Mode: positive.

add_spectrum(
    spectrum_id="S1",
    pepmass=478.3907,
    ms2={88.0785: 4, 88.1122: (100, "C5H14N+"), 315.2017: 3, 418.3379: 7, 442.2195: 4, 443.3505: (14, "C29H47O3+ (loss of H2O + NH3)"), 461.2824: 6, 478.3865: (99, "precursor")}
)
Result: Ion formula C29H52NO4+; adduct and structure open. Class: Steroids and steroid derivatives. A better scan would help confirm this. RT = 3.1 min

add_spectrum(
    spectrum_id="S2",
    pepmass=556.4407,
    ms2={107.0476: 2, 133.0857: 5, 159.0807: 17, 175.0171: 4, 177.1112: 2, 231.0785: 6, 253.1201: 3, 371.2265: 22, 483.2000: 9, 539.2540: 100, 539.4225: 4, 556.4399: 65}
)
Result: Best ion formula, uncertain: C28H62NO9+. RT = 2.8 min

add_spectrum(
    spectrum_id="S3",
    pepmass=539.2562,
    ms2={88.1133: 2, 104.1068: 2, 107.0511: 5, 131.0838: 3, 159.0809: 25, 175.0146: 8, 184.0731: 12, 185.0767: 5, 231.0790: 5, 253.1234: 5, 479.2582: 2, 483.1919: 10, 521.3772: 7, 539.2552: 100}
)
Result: Neutral losses: C4H8 to 483.1919. By mass alone: 104.1068 C5H14NO+. RT = 3.0 min

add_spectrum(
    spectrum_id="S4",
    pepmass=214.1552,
    ms2={84.0861: 13, 85.0407: (15, "C3H5N2O+ (loss of C7H15NO)"), 88.1163: 6, 113.0360: 38, 127.0384: 7, 127.0857: (35, "C6H11N2O+ (loss of C4H9NO)"), 128.0912: 5, 131.0804: 8, 155.0823: (39, "C7H11N2O2+ (loss of C3H9N)"), 155.0911: 15, 172.1475: 14, 195.9893: 6, 197.1277: (98, "C10H17N2O2+ (loss of NH3)"), 214.1560: (100, "precursor")}
)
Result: Best ion formula, uncertain: C10H20N3O2+. RT = 3.0 min

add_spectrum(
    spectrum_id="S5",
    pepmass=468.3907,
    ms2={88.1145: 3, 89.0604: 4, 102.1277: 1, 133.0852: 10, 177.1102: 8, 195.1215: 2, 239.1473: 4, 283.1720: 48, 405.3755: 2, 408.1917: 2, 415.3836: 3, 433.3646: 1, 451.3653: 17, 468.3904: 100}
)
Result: Best ion formula, uncertain: C24H54NO7+. A better scan would help confirm this. RT = 3.0 min

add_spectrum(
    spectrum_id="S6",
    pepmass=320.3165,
    ms2={57.0721: 5, 71.0928: 3, 85.1025: 5, 89.0603: 38, 102.1271: 6, 107.0705: (76, "C4H11O3+"), 125.0667: 2, 200.0580: 7, 237.1258: 2, 261.1622: 3, 303.2462: 2, 303.2897: (100, "C18H39O3+ (loss of NH3)"), 320.3149: (30, "precursor")}
)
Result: Tentatively 2-(2-tetradecoxyethoxy)ethanol, CCCCCCCCCCCCCCOCCOCCO or a related isomer (C18H38O3, [M+NH4]+). RT = 2.8 min.
Structure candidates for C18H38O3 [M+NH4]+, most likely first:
2-(2-tetradecoxyethoxy)ethanol, CCCCCCCCCCCCCCOCCOCCO, p=62%
not listed, p=38%

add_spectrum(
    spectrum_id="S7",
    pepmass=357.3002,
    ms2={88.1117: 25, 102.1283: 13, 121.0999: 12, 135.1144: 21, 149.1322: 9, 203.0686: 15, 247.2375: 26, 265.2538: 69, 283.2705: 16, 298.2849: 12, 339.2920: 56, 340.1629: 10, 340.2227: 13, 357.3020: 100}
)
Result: C21H41O4+; most likely C21H40O4 as [M+H]+. No structure assigned. RT = 2.9 min

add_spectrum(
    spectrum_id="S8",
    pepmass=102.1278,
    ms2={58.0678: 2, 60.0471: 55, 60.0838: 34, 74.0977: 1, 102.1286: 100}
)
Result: Best ion formula, uncertain: C6H16N+. RT = 3.3 min

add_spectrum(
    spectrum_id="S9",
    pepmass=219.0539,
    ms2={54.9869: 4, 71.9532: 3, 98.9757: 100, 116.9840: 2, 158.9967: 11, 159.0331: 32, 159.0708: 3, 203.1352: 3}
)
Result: Reads as metal adduct ion. RT = 3.0 min

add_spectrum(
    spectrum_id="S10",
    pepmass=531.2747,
    ms2={119.0860: (56, "C9H11+"), 133.0650: (12, "C9H9O+"), 135.0808: 1, 235.1479: (3, "C18H19+"), 243.1017: (2, "C15H15O3+"), 261.1127: 1, 263.1283: (10, "C15H19O4+"), 307.1183: (5, "C16H19O6+"), 397.2019: (11, "C24H29O5+ (loss of C9H10O)"), 411.1794: (9, "C24H27O6+ (loss of C9H12)"), 531.2752: (100, "precursor")}
)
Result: Best ion formula, uncertain: C33H39O6+. Another ion of the same compound would help confirm this. RT = 3.0 min

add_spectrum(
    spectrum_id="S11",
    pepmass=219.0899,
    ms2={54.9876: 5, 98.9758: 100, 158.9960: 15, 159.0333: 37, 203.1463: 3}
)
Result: Reads as metal adduct ion. RT = 3.4 min

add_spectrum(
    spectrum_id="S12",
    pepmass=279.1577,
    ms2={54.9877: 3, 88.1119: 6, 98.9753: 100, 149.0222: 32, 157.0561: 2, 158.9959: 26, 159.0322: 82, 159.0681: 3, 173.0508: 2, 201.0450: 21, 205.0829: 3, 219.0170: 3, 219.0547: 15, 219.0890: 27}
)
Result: Likely calcium adduct ion: CaC10H27N2O4+. RT = 3.0 min

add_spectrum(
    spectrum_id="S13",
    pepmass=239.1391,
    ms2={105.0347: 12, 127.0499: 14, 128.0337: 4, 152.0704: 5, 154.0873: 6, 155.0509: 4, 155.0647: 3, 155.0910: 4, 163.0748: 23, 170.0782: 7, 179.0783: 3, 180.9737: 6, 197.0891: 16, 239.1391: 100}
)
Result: By mass alone: 154.0873 C8H12NO2+, 128.0337 C5H6NO3+, 127.0499 C5H7N2O2+. RT = 3.1 min

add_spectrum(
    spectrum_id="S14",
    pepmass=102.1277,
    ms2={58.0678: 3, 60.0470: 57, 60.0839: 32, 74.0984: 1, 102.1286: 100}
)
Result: Best ion formula, uncertain: C6H16N+. RT = 2.8 min

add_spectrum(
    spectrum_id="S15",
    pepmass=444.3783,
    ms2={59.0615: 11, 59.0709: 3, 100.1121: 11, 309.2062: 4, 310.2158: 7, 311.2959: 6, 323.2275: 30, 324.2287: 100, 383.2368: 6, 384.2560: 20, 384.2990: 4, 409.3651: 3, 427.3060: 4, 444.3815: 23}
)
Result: By mass alone: 100.1121 C6H14N+, 59.0615 C2H7N2+. RT = 3.0 min

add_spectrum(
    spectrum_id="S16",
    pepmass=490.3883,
    ms2={83.0846: (6, "C6H11+"), 88.1132: (8, "C5H14N+"), 100.1124: (65, "C6H14N+"), 310.2640: 3, 325.9930: 3, 391.2712: 3, 430.1851: 6, 430.2615: 3, 455.3486: 9, 473.3378: 4, 490.3888: (100, "precursor")}
)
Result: C30H52NO4+; most likely C30H51NO4 as [M+H]+. No structure assigned. RT = 3.0 min

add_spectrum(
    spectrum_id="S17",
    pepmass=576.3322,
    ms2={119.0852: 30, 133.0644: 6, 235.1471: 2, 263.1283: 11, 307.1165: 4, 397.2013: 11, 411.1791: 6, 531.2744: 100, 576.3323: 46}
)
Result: Ranked ion formulas (unconfirmed): C35H46NO6+ 0.20; C28H51NO9P+ 0.18. Neutral losses: C2H7N to 531.2744. By mass alone: 119.0852 C9H11+. RT = 3.0 min

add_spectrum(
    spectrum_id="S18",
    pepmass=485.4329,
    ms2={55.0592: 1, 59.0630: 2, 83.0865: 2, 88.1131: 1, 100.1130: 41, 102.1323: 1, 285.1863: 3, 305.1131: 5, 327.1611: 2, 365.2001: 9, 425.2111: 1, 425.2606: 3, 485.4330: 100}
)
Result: Ranked ion formulas (unconfirmed): C28H57N2O4+ 0.27. By mass alone: 100.1130 C6H14N+. RT = 3.3 min

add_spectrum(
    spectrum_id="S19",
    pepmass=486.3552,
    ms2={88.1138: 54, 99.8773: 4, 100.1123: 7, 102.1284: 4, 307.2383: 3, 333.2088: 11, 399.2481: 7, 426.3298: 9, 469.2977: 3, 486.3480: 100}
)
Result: By mass alone: 102.1284 C6H16N+, 100.1123 C6H14N+. RT = 3.0 min

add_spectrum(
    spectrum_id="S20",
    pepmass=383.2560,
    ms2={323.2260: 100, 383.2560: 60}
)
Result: Ion formula C20H40KO4+; adduct and structure open. Another ion of the same compound would help confirm this. Some main peaks are unassigned, so the spectrum may be mixed. RT = 3.1 min

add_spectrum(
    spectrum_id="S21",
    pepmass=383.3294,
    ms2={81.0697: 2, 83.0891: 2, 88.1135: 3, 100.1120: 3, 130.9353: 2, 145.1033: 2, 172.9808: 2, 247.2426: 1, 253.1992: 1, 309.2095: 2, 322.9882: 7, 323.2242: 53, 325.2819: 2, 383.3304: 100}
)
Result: Best ion formula, uncertain: C27H43O+. The call may need more than this one scan. RT = 3.0 min

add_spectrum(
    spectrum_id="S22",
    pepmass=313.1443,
    ms2={88.1145: 2, 91.0540: (77, "C7H7+"), 100.1087: 5, 102.1281: 2, 149.0229: (100, "C8H5O3+ (loss of C11H16O)"), 181.0789: 3, 205.0843: 33, 239.0704: (7, "C15H11O3+ (loss of C4H10O)"), 253.1902: 4, 296.2064: 6, 313.1414: (49, "precursor")}
)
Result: Likely Benzyl butyl phthalate, CCCCOC(=O)c1ccccc1C(=O)OCc1ccccc1 or a close isomer (C19H20O4, [M+H]+). Class: Benzene and substituted derivatives. RT = 3.0 min.
Structure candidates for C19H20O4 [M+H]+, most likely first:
Benzyl butyl phthalate, CCCCOC(=O)c1ccccc1C(=O)OCc1ccccc1, p=45%
not listed, p=55%

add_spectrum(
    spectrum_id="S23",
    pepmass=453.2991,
    ms2={127.0161: 4, 165.0321: (5, "C5H10O4P+"), 271.2612: 2, 326.2525: 2, 327.2888: (100, "C20H39O3+ (loss of C2H7O4P)"), 368.2820: 3, 435.2871: (59, "C22H44O6P+ (loss of H2O)"), 453.2992: (24, "precursor")}
)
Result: C22H46O7P+; most likely C22H45O7P as [M+H]+. No structure assigned. Class: Glycerophospholipids. RT = 3.2 min.
Structure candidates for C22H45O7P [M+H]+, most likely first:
CCCCCCCCCCCCCCCCC(=O)OCC(O)COP(=O)(OC)OC (in silico), p=15%
not listed, p=85%

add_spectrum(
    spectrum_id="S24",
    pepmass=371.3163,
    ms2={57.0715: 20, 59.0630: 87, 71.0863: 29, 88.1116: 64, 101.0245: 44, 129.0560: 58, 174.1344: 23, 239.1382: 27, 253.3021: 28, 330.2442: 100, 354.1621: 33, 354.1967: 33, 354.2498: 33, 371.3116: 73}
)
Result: By mass alone: 88.1116 C5H14N+, 71.0863 C5H11+. RT = 3.1 min

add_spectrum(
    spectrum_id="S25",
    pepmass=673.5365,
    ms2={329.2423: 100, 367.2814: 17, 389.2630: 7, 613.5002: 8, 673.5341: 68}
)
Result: Ranked ion formulas (unconfirmed): C37H73N2O8+ 0.16. RT = 3.2 min

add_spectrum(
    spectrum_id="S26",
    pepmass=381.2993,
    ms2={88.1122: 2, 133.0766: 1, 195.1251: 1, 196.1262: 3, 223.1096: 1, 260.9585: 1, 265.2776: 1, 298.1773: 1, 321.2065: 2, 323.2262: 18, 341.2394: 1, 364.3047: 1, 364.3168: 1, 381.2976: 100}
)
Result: Ion formula C21H42NaO4+; adduct and structure open. Another ion of the same compound would help confirm this. RT = 3.1 min

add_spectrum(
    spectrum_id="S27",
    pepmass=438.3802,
    ms2={88.1127: 8, 89.0587: 9, 133.0868: 14, 149.0235: 3, 150.0271: 3, 169.0248: 3, 177.1116: 5, 239.1488: (70, "C10H23O6+ (loss of C13H29N)"), 253.1196: 7, 403.3230: 3, 403.3396: (9, "C23H47O5+ (loss of H2O + NH3)"), 421.1850: 3, 421.3508: (34, "C23H49O6+ (loss of NH3)"), 438.3777: (100, "precursor")}
)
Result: C23H52NO6+; most likely C23H48O6 as [M+NH4]+. No structure assigned. Class: Organooxygen compounds. RT = 2.9 min.
Structure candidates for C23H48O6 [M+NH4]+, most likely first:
2-[2-[2-[2-(2-tridecoxyethoxy)ethoxy]ethoxy]ethoxy]ethanol, CCCCCCCCCCCCCOCCOCCOCCOCCOCCO, p=11%
CCCCCCCCCCCC(C)OCCOCCOCCOCCOCCO (in silico), p=6%
not listed, p=83%

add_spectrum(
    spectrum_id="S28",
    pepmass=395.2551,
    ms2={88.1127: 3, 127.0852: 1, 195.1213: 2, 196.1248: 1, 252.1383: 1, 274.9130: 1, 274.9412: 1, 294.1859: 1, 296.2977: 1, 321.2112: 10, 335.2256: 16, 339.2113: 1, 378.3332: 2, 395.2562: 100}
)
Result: Best ion formula, uncertain: C24H36NaO3+. A better scan would help confirm this. RT = 2.9 min

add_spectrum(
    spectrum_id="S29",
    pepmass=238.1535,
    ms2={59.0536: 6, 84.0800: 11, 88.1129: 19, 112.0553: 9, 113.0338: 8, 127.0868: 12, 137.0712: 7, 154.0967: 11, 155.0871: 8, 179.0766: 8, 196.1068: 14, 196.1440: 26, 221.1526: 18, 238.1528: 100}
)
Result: Neutral losses: C3H6 to 196.1068. By mass alone: 113.0338 C4H5N2O2+, 88.1129 C5H14N+, 84.0800 C5H10N+. Possible markers: 84.0800 (lysine or pipecolate immonium). RT = 3.4 min

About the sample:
Organism or sample type: Rattus norvegicus
Time: 106 week of age
Treatment: untrained control
Sex: Female
Method: RP LC-QTOF
Material: plasma
Strain: high responder to training (HRT)
Data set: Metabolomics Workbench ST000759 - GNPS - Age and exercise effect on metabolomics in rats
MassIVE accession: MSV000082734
